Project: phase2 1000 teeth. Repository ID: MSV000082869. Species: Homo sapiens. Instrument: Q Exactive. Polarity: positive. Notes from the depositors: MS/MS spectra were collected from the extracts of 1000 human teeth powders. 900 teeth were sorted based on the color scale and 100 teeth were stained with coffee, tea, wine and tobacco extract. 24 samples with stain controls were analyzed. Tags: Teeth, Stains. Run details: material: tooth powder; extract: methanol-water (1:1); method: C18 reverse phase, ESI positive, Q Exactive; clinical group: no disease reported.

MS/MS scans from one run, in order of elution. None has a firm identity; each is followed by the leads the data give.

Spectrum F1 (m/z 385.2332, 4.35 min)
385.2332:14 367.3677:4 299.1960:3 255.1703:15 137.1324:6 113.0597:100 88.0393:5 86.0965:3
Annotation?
Tentatively C=C(C)C(=O)OCCOC(=O)NC1CC(C)(C)CC(C)(CNC(=O)OC)C1 or a related isomer (C19H32N2O6, [M+H]+). Class: Carboxylic acids and derivatives. Estimated probability 0.51.
Fragment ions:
m/z 88.0393 C3H6NO2+
m/z 113.0597 C6H9O2+
m/z 137.1324 C10H17+
m/z 255.1703 C13H23N2O3+ loss of C6H10O3
m/z 385.2332 C19H33N2O6+ (precursor)
Chance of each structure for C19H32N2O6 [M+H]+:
C=C(C)C(=O)OCCOC(=O)NC1CC(C)(C)CC(C)(CNC(=O)OC)C1 41%
C=C(C)C(=O)OCCOC(=O)NCC1(C)CC(NC(=O)OC)CC(C)(C)C1 (in silico) 8%
other 51%

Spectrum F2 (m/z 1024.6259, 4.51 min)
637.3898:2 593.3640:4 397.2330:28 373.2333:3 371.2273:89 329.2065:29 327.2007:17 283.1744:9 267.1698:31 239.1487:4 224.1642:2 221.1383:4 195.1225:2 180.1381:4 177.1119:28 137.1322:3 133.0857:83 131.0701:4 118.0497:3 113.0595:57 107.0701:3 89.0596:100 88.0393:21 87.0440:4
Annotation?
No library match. No formula scored well. Low-mass fragments fit 133.0857 C6H13O3+, 113.0595 C6H9O2+, 89.0596 C4H9O2+, 88.0393 C3H6NO2+. Possible markers: 133.0857 (polyethylene glycol unit), 89.0596 (polyethylene glycol unit).

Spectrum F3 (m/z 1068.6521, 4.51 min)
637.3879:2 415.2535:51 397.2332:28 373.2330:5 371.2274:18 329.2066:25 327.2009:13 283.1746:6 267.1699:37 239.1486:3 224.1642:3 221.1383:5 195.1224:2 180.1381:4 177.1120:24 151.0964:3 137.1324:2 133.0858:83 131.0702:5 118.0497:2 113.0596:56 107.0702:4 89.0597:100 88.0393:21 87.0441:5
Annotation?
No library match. No formula scored well. Low-mass fragments fit 133.0858 C6H13O3+, 113.0596 C6H9O2+, 89.0597 C4H9O2+, 88.0393 C3H6NO2+. Possible markers: 133.0858 (polyethylene glycol unit), 89.0597 (polyethylene glycol unit).
